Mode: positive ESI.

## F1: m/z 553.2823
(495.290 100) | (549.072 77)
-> The ion is C23H46NaO13+. This ion alone may not settle the call. It comes off at 7.7 min.

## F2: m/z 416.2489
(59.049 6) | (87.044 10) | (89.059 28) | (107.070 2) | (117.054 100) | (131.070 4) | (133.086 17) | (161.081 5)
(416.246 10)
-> Likely COC(=O)COCCOCCOCCOCCOCCOCCOCCO (C17H34O10, [M+NH4]+). It comes off at 6.4 min.
Chance of each structure for C17H34O10 [M+NH4]+: COC(=O)COCCOCCOCCOCCOCCOCCOCCO 0.70 | O=C(O)CCOCCOCCOCCOCCOCCOCCOCCO 0.04 | not listed 0.26
Peak assignments: 59.049: C3H7O+ | 87.044: C4H7O2+ | 89.059: C4H9O2+ | 117.054: C5H9O3+ | 133.086: C6H13O3+ | 161.081: C7H13O4+ | 416.246: C17H38NO10+ (precursor)

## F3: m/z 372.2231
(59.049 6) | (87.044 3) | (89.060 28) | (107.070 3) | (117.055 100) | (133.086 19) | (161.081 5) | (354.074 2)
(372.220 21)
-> Likely COC(=O)COCCOCCOCCOCCOCCOCCO (C15H30O9, [M+NH4]+). Class: Carboxylic acids and derivatives. It comes off at 5.6 min.
Chance of each structure for C15H30O9 [M+NH4]+: COC(=O)COCCOCCOCCOCCOCCOCCO 0.73 | O=C(O)CCOCCOCCOCCOCCOCCOCCO 0.05 | not listed 0.22
Peak assignments: 59.049: C3H7O+ | 89.060: C4H9O2+ | 117.055: C5H9O3+ | 133.086: C6H13O3+ | 161.081: C7H13O4+ | 372.220: C15H34NO9+ (precursor)

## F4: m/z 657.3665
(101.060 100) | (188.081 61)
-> Likely HO-PEG14-OH, OCCOCCOCCOCCOCCOCCOCCOCCOCCOCCOCCOCCOCCOCCO (C28H58O15, [M+Na]+). This ion alone may not settle the call. It comes off at 7.5 min.
Peak assignments: 101.060: C5H9O2+

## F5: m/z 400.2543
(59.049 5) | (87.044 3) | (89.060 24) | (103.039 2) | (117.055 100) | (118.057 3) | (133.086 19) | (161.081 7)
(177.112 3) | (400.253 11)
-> C17H38NO9+; most likely C17H34O9 as [M+NH4]+. No structure assigned. Class: Carboxylic acids and derivatives. It comes off at 5.9 min.
Chance of each structure for C17H34O9 [M+NH4]+: CCOCCOCCOCCOCCOCCOCCOCC(=O)OC 0.50 | CCOC(=O)CCOCCOCCOCCOCCOCCOCCO 0.14 | not listed 0.36
Peak assignments: 59.049: C3H7O+ | 89.060: C4H9O2+ | 117.055: C5H9O3+ | 133.086: C6H13O3+ | 161.081: C7H13O4+ | 400.253: C17H38NO9+ (precursor)

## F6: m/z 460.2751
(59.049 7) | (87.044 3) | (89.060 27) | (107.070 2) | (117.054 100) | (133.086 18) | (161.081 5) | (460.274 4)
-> Likely COC(=O)COCCOCCOCCOCCOCCOCCOCCOCCO (C19H38O11, [M+NH4]+). Class: Carboxylic acids and derivatives. It comes off at 6.9 min.
Chance of each structure for C19H38O11 [M+NH4]+: COC(=O)COCCOCCOCCOCCOCCOCCOCCOCCO 0.74 | O=C(O)CCOCCOCCOCCOCCOCCOCCOCCOCCO 0.05 | not listed 0.21
Peak assignments: 59.049: C3H7O+ | 89.060: C4H9O2+ | 117.054: C5H9O3+ | 133.086: C6H13O3+ | 161.081: C7H13O4+ | 460.274: C19H42NO11+ (precursor)

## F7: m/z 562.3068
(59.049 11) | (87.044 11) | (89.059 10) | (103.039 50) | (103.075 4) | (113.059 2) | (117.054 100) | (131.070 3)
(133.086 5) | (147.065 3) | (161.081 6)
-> Tentatively COC(=O)COCCOCCOCCOCCOCCOCCOCCOCCOCCOCC(=O)O (C23H44O14, [M+NH4]+). Class: Carboxylic acids and derivatives. It comes off at 7.9 min.
Chance of each structure for C23H44O14 [M+NH4]+: COC(=O)COCCOCCOCCOCCOCCOCCOCCOCCOCCOCC(=O)O 0.63 | not listed 0.37
Peak assignments: 59.049: C3H7O+ | 87.044: C4H7O2+ | 89.059: C4H9O2+ | 103.039: C4H7O3+ | 103.075: C5H11O2+ | 117.054: C5H9O3+ | 133.086: C6H13O3+ | 161.081: C7H13O4+

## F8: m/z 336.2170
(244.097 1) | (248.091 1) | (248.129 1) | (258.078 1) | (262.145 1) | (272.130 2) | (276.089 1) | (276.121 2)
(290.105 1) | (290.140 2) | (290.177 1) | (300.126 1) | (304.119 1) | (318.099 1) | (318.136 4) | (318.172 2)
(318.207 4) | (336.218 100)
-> Likely calcium adduct ion: CaC13H34N3O4+. It comes off at 5.5 min.

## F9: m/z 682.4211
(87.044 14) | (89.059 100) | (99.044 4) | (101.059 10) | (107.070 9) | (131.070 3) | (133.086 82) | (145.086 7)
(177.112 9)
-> C29H64NO16+; most likely C29H60O16 as [M+NH4]+. No structure assigned. It comes off at 7.1 min.
Chance of each structure for C29H60O16 [M+NH4]+: OCCOCCOCCOCCOCCOCCOCCOCC(O)COCCOCCOCCOCCOCCOCCO (in silico) 0.09 | COC(O)COCCOCCOCCOCCOCCOCCOCCOCCOCCOCCOCCOCCOCCO 0.05 | OCCOCCOCCOCCOCCOCCOCC(O)CC(O)COCCOCCOCCOCCOCCOCCO (in silico) 0.03 | not listed 0.83
Peak assignments: 87.044: C4H7O2+ | 89.059: C4H9O2+ | 101.059: C5H9O2+ | 107.070: C4H11O3+ | 133.086: C6H13O3+ | 145.086: C7H13O3+ | 177.112: C8H17O4+

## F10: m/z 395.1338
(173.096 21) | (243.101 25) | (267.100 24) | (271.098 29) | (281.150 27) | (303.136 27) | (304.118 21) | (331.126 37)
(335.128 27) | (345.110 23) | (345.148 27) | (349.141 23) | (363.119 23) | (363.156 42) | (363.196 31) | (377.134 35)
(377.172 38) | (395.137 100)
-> Ion formula probably C19H23O9+. This spectrum alone may not be enough to confirm it. It comes off at 5.8 min.

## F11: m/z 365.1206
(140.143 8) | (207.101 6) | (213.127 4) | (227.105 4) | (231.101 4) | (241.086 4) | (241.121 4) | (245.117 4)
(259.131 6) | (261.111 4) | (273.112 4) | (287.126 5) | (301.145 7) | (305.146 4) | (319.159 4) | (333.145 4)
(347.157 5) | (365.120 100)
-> Ion formula probably C16H22NaO8+. It comes off at 7.9 min.

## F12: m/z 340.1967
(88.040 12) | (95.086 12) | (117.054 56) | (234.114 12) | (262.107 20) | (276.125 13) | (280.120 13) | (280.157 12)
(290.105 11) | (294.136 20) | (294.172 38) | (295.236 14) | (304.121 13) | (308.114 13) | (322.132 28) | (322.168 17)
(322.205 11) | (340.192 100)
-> By mass alone: 117.054 C5H9O3+, 95.086 C7H11+, 88.040 C3H6NO2+. Formula: undetermined. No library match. It comes off at 6.1 min.

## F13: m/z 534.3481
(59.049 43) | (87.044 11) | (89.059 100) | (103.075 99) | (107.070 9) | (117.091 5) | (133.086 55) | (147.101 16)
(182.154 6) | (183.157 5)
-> Likely COCCOCCOCCOCCOCCOCCOCCOCCOCCOCCOCCO (C23H48O12, [M+NH4]+). Class: Organooxygen compounds. It comes off at 7.6 min.
Chance of each structure for C23H48O12 [M+NH4]+: COCCOCCOCCOCCOCCOCCOCCOCCOCCOCCOCCO 0.72 | not listed 0.28
Peak assignments: 59.049: C3H7O+ | 87.044: C4H7O2+ | 89.059: C4H9O2+ | 103.075: C5H11O2+ | 107.070: C4H11O3+ | 117.091: C6H13O2+ | 133.086: C6H13O3+ | 147.101: C7H15O3+ | 182.154: C11H20NO+

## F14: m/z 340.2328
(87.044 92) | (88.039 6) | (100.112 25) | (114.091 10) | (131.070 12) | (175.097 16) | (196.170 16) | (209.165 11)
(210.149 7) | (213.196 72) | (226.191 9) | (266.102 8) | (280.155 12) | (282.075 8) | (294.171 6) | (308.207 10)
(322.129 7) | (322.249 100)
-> Losses from the precursor: CH4O to 308.207. By mass alone: 131.070 C6H11O3+, 114.091 C6H12NO+, 100.112 C6H14N+, 88.039 C3H6NO2+, 87.044 C4H7O2+. Formula: undetermined. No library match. It comes off at 5.6 min.

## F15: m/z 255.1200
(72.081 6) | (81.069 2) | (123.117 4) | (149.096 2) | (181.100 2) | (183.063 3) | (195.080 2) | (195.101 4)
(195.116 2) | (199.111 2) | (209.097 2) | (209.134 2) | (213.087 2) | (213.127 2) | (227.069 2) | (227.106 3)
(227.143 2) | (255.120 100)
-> By mass alone: 123.117 C9H15+, 81.069 C6H9+, 72.081 C4H10N+. Formula: undetermined. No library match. It comes off at 8.4 min.

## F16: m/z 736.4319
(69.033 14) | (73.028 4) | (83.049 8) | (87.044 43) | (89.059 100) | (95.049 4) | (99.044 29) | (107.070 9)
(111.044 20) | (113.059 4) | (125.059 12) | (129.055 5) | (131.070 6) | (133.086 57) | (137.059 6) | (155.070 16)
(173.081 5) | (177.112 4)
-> C32H66NO17+; most likely C32H62O17 as [M+NH4]+. No structure assigned. It comes off at 7.7 min.
Chance of each structure for C32H62O17 [M+NH4]+: OCCOCCOCCOCCOCCOCCOCCOC1COC2C(OCCOCCOCCOCCOCCOCCO)COC12 (in silico) 0.12 | not listed 0.88
Peak assignments: 69.033: C4H5O+ | 83.049: C5H7O+ | 87.044: C4H7O2+ | 89.059: C4H9O2+ | 99.044: C5H7O2+ | 107.070: C4H11O3+ | 111.044: C6H7O2+ | 113.059: C6H9O2+ | 125.059: C7H9O2+ | 129.055: C6H9O3+ | 131.070: C6H11O3+ | 133.086: C6H13O3+ | 137.059: C8H9O2+ | 155.070: C8H11O3+ | 173.081: C8H13O4+

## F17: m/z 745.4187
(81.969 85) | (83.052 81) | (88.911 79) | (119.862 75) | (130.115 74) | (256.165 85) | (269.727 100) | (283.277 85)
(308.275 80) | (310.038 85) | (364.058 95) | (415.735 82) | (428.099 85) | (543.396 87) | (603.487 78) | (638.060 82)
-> Ion formula probably C32H66NaO17+. This ion alone may not settle the call. It comes off at 7.9 min.

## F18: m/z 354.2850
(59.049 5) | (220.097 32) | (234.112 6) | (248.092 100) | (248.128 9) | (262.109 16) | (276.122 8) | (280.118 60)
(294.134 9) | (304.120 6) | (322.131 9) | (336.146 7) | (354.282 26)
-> C17H40NO6+; most likely C17H36O6 as [M+NH4]+. No structure assigned. Some main peaks are unassigned, so the spectrum may be mixed. It comes off at 8.5 min.

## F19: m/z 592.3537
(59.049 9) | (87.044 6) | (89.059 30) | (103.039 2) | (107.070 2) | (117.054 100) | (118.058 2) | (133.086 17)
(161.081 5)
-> Likely COC(=O)COCCOCCOCCOCCOCCOCCOCCOCCOCCOCCOCCO (C25H50O14, [M+NH4]+). Class: Carboxylic acids and derivatives. It comes off at 8.1 min.
Chance of each structure for C25H50O14 [M+NH4]+: COC(=O)COCCOCCOCCOCCOCCOCCOCCOCCOCCOCCOCCO 0.73 | not listed 0.27
Peak assignments: 59.049: C3H7O+ | 87.044: C4H7O2+ | 89.059: C4H9O2+ | 117.054: C5H9O3+ | 133.086: C6H13O3+ | 161.081: C7H13O4+

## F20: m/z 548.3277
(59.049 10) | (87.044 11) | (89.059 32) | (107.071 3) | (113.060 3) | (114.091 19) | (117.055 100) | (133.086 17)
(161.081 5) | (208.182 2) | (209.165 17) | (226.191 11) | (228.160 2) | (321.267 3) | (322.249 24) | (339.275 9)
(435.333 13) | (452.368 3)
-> Tentatively COC(=O)COCCOCCOCCOCCOCCOCCOCCOCCOCCOCCO or a related isomer (C23H46O13, [M+NH4]+). It comes off at 7.7 min.
Chance of each structure for C23H46O13 [M+NH4]+: COC(=O)COCCOCCOCCOCCOCCOCCOCCOCCOCCOCCO 0.38 | O=C(O)CCOCCOCCOCCOCCOCCOCCOCCOCCOCCOCCO 0.05 | not listed 0.57
Peak assignments: 59.049: C3H7O+ | 87.044: C4H7O2+ | 89.059: C4H9O2+ | 117.055: C5H9O3+ | 133.086: C6H13O3+ | 161.081: C7H13O4+

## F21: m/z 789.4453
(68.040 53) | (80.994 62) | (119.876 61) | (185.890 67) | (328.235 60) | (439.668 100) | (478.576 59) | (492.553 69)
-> Ion formula probably C34H70NaO18+. This ion alone may not settle the call. It comes off at 8.2 min.

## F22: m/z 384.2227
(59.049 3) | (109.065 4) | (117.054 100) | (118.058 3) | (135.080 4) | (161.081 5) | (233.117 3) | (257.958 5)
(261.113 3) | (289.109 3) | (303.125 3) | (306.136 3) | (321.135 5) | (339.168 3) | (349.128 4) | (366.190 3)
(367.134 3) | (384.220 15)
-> C16H34NO9+; most likely C16H30O9 as [M+NH4]+. No structure assigned. This scan alone may not settle the call. It comes off at 7.0 min.
Chance of each structure for C16H30O9 [M+NH4]+: CCOC(=O)CCOCCOCCOCCOCCOCC(=O)OC 0.10 | not listed 0.90
Peak assignments: 109.065: C7H9O+ | 117.054: C5H9O3+ | 161.081: C7H13O4+ | 384.220: C16H34NO9+ (precursor)

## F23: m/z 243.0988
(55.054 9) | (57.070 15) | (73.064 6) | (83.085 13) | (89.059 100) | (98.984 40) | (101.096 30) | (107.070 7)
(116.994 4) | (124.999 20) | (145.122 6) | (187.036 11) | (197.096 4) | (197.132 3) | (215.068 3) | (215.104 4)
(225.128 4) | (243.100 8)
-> Tentatively 2-(2-butoxyethoxy)ethyl dihydrogen phosphate, CCCCOCCOCCOP(=O)(O)O (C8H19O6P, [M+H]+). Class: Organic phosphoric acids and derivatives. It comes off at 5.7 min.
Chance of each structure for C8H19O6P [M+H]+: 2-(2-butoxyethoxy)ethyl dihydrogen phosphate, CCCCOCCOCCOP(=O)(O)O 0.67 | not listed 0.33
Peak assignments: 55.054: C4H7+ | 57.070: C4H9+ | 73.064: C4H9O+ | 83.085: C6H11+ | 89.059: C4H9O2+ | 98.984: H4O4P+ | 101.096: C6H13O+ | 107.070: C4H11O3+ | 124.999: C2H6O4P+ | 145.122: C8H17O2+ loss of H3PO4 | 187.036: C4H12O6P+ loss of C4H8 | 215.104: C7H20O5P+ loss of CO | 243.100: C8H20O6P+ (precursor)

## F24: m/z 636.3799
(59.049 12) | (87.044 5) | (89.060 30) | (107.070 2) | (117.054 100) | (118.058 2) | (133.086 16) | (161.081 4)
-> Likely COC(=O)COCCOCCOCCOCCOCCOCCOCCOCCOCCOCCOCCOCCO (C27H54O15, [M+NH4]+). Class: Carboxylic acids and derivatives. It comes off at 8.4 min.
Chance of each structure for C27H54O15 [M+NH4]+: COC(=O)COCCOCCOCCOCCOCCOCCOCCOCCOCCOCCOCCOCCO 0.74 | O=C(O)CCOCCOCCOCCOCCOCCOCCOCCOCCOCCOCCOCCOCCO 0.06 | not listed 0.20
Peak assignments: 59.049: C3H7O+ | 87.044: C4H7O2+ | 89.060: C4H9O2+ | 117.054: C5H9O3+ | 133.086: C6H13O3+ | 161.081: C7H13O4+

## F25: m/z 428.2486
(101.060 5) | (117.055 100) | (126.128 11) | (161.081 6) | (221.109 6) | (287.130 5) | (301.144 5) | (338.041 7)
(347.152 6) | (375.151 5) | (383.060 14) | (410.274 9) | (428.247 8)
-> C18H38NO10+; most likely C18H34O10 as [M+NH4]+. No structure assigned. This scan alone may not settle the call. It comes off at 7.5 min.
Chance of each structure for C18H34O10 [M+NH4]+: CCOC(=O)CCOCCOCCOCCOCCOCCOCC(=O)OC 0.31 | not listed 0.69
Peak assignments: 101.060: C5H9O2+ | 117.055: C5H9O3+ | 161.081: C7H13O4+ | 428.247: C18H38NO10+ (precursor)

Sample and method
Source given for the study: environmental samples
Instrument: Q Exactive
Preparation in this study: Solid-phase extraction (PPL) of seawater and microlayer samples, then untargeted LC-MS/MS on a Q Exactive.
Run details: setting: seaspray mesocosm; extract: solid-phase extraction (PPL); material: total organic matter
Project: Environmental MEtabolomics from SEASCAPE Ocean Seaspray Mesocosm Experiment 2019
